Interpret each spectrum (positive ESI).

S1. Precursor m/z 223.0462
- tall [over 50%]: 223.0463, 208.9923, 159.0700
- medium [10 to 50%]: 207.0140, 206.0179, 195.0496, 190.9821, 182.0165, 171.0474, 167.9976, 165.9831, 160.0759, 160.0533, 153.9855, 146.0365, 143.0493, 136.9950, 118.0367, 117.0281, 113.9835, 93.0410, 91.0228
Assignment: Mass differences fit CO to 195.0496. Retention time: 243 s.

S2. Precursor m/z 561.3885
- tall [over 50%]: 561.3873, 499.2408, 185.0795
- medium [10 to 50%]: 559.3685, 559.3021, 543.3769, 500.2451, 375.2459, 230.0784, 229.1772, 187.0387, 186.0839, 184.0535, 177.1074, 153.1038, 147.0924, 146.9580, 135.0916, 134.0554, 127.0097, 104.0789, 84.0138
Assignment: Mass differences fit H2O to 543.3769. Fragments with one fitting formula: 135.0916 C8H11N2+. Retention time: 256 s.

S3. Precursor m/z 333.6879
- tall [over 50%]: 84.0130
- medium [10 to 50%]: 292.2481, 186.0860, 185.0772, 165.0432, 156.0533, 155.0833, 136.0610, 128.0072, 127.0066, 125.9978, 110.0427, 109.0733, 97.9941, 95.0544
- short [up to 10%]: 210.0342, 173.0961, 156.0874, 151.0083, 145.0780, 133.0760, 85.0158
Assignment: Fragments with one fitting formula: 133.0760 C8H9N2+. Retention time: 257 s.

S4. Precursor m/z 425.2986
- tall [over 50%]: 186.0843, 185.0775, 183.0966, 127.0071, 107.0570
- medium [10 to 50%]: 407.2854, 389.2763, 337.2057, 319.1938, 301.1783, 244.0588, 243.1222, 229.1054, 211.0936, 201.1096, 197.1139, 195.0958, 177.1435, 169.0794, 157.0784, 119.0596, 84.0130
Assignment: Mass differences fit 2 H2O to 389.2763. Fragments with one fitting formula: 119.0596 C7H7N2+. Retention time: 258 s.

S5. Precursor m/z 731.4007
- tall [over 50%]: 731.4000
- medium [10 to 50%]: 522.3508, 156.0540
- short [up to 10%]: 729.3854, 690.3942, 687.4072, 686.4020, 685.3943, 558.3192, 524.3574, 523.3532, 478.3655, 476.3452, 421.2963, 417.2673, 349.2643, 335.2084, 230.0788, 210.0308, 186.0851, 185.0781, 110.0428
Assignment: Mass differences fit CO2 to 687.4072, CH2O2 to 685.3943. Retention time: 271 s.

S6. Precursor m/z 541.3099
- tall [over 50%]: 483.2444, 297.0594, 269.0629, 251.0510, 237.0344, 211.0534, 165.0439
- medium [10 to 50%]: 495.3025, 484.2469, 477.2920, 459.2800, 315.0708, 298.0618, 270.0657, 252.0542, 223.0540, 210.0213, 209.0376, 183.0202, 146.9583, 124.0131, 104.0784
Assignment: Mass differences fit CH2O2 to 495.3025, CH2O2 + H2O to 477.2920. Retention time: 294 s.

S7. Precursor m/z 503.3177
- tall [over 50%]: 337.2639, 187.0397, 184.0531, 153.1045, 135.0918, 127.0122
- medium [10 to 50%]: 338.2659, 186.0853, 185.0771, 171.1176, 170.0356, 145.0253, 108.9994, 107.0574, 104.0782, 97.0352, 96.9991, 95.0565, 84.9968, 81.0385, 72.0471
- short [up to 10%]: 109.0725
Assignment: Fragments with one fitting formula: 171.1176 C13H15+, 135.0918 C8H11N2+. Retention time: 294 s.

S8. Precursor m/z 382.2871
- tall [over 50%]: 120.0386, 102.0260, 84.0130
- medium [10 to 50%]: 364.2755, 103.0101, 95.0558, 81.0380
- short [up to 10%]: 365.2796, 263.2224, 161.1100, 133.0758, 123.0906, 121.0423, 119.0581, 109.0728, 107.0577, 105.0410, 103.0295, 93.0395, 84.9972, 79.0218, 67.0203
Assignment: Mass differences fit H2O to 364.2755. Fragments with one fitting formula: 133.0758 C8H9N2+. Retention time: 318 s.

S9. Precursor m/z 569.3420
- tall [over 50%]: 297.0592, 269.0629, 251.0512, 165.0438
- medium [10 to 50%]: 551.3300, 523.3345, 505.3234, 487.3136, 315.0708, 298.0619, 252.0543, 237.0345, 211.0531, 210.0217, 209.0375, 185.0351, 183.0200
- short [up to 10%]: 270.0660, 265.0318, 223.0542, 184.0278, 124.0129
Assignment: Mass differences fit H2O to 551.3300, CH2O2 to 523.3345, CH2O2 + H2O to 505.3234. Retention time: 319 s.

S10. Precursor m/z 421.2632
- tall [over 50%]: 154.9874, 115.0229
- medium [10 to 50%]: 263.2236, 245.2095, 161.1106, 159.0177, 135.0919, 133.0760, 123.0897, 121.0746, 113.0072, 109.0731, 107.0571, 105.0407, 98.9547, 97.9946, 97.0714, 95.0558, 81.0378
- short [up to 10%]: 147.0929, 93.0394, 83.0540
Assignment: Fragments with one fitting formula: 135.0919 C8H11N2+, 133.0760 C8H9N2+. Retention time: 321 s.

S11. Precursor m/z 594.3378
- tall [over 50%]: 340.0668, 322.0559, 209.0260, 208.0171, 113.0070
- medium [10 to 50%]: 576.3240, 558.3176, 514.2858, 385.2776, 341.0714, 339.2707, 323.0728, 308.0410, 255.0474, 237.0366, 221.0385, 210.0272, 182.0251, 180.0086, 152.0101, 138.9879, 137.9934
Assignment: Mass differences fit H2O to 576.3240, 2 H2O to 558.3176. Retention time: 325 s.

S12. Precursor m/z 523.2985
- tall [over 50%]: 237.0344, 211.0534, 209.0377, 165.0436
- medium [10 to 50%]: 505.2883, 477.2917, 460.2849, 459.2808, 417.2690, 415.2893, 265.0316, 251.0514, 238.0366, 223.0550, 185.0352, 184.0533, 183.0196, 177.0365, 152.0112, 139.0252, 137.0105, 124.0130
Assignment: Mass differences fit H2O to 505.2883, CH2O2 to 477.2917, CH2O2 + H2O to 459.2808. Retention time: 328 s.

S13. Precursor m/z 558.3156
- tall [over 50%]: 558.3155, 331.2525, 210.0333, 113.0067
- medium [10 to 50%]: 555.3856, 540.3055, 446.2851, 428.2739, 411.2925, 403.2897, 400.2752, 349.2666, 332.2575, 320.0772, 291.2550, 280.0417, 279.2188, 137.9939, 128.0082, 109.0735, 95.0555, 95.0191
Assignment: Mass differences fit H2O to 540.3055. Retention time: 346 s.

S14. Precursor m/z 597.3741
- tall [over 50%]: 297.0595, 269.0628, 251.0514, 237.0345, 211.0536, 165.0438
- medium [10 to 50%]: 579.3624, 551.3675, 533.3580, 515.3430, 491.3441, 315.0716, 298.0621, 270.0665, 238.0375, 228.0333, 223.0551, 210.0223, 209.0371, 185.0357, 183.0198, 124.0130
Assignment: Mass differences fit H2O to 579.3624, CH2O2 to 551.3675, CH2O2 + H2O to 533.3580. Retention time: 346 s.

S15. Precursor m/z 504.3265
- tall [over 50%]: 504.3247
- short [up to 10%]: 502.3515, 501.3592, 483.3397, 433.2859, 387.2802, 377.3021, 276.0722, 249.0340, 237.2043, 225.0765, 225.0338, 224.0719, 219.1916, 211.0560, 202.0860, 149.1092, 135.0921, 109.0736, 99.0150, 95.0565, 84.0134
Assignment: Fragments with one fitting formula: 135.0921 C8H11N2+. Retention time: 354 s.

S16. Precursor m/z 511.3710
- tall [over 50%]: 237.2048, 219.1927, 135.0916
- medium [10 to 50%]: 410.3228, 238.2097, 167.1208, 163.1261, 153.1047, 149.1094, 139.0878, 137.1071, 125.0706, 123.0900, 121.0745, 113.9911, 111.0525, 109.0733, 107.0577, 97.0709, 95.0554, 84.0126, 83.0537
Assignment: Fragments with one fitting formula: 137.1071 C8H13N2+, 135.0916 C8H11N2+. Retention time: 354 s.

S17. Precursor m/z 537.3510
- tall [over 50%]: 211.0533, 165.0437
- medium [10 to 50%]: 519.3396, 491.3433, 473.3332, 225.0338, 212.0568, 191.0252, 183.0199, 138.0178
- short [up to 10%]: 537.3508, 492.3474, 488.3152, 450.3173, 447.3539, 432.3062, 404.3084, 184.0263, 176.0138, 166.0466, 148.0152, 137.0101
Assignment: Mass differences fit H2O to 519.3396, CH2O2 to 491.3433, CH2O2 + H2O to 473.3332. Retention time: 356 s.

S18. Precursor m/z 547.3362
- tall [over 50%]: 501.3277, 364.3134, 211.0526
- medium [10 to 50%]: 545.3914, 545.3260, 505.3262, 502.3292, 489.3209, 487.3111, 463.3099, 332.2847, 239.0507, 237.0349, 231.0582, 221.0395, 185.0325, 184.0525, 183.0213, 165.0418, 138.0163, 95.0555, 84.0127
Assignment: Mass differences fit C2H2O to 505.3262, CH2O2 to 501.3277. Retention time: 357 s.

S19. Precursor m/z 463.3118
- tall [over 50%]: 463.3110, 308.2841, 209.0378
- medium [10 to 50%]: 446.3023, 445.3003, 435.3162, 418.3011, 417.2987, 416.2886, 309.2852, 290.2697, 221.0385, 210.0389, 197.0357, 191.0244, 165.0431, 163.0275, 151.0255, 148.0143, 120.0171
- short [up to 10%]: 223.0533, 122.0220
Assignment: Mass differences fit H2O to 445.3003, CO to 435.3162. Retention time: 368 s.

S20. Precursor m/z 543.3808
- tall [over 50%]: 525.3701 [C32H49N2O4+ (H2O lost)], 336.2790 [C20H36N2O2+•], 149.0507
- medium [10 to 50%]: 526.3710, 483.2440, 414.3159, 413.3135, 337.2835, 294.2657, 265.2375, 261.1140 [C18H15NO+•], 132.0230, 131.0367 [C8H5NO+•], 102.0089
- short [up to 10%]: 509.2813, 501.3342 [C29H45N2O5+ (C3H6 lost)], 487.3104, 350.3335, 202.0888, 184.0776, 135.0916 [C8H11N2+], 109.0727
Assignment: Tentative composition C32H51N2O5+. Retention time: 368 s.

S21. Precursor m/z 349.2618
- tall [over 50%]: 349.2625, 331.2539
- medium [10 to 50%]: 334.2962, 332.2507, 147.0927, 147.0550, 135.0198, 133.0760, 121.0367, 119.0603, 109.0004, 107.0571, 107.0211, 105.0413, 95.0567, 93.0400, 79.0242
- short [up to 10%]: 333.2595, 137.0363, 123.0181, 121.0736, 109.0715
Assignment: Fragments with one fitting formula: 133.0760 C8H9N2+, 123.0181 C5H3N2O2+, 119.0603 C7H7N2+. Retention time: 374 s.

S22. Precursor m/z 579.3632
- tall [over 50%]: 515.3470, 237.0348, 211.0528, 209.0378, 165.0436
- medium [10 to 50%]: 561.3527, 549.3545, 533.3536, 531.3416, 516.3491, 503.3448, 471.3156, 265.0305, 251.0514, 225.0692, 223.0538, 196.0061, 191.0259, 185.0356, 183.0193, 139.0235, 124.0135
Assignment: Mass differences fit H2O to 561.3527, CH2O2 + H2O to 515.3470. Retention time: 375 s.

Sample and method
Source: Amanita gemmata
Mass spectrometer: impact HD
Extract: methanol
Material: mushroom fruiting body tissue
Setting: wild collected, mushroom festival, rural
Title: Mount Pisgah Mushrooms 2019 Samples
